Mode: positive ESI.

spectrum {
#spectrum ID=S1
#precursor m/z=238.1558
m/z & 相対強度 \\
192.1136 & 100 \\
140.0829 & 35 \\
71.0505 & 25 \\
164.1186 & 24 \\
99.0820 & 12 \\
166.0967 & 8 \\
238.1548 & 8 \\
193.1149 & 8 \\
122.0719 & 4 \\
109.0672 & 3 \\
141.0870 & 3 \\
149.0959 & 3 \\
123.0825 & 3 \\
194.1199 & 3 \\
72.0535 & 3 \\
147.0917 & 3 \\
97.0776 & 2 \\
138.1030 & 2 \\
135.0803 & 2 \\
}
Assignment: Fragments with one fitting formula: 164.1186 C9H14N3+, 99.0820 C6H11O+, 71.0505 C4H7O+. Candidate ion formulas, none certain: C12H20N3O2+ (score 0.42, explains 72%). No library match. Eluted at 3.5 min.

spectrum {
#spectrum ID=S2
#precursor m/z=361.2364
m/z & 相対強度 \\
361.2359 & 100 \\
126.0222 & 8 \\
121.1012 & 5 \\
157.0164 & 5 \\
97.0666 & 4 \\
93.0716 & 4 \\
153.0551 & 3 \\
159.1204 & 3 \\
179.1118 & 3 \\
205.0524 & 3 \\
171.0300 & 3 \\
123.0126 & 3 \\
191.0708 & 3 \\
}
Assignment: Ion formula probably C20H34NaO4+. A better scan would help confirm this. Eluted at 7.2 min.

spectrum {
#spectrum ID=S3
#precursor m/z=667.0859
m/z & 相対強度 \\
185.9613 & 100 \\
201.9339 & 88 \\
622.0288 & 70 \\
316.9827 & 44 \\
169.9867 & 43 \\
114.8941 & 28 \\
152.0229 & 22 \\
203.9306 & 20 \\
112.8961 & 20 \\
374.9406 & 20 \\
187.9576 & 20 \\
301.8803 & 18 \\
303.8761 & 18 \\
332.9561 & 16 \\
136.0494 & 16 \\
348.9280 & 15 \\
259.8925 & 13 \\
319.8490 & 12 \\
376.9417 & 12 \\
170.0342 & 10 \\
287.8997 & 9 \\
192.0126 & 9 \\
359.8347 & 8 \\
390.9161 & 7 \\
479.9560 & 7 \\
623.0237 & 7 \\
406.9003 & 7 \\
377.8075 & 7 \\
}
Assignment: Likely inorganic or metal-containing ion. Eluted at 0.2 min.

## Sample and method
Source given for the study: food metagenome
Instrument: maXis
This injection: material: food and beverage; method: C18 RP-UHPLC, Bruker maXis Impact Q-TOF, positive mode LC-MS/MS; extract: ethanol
Data set: Global Foodomics dataset 3500
Tags: food
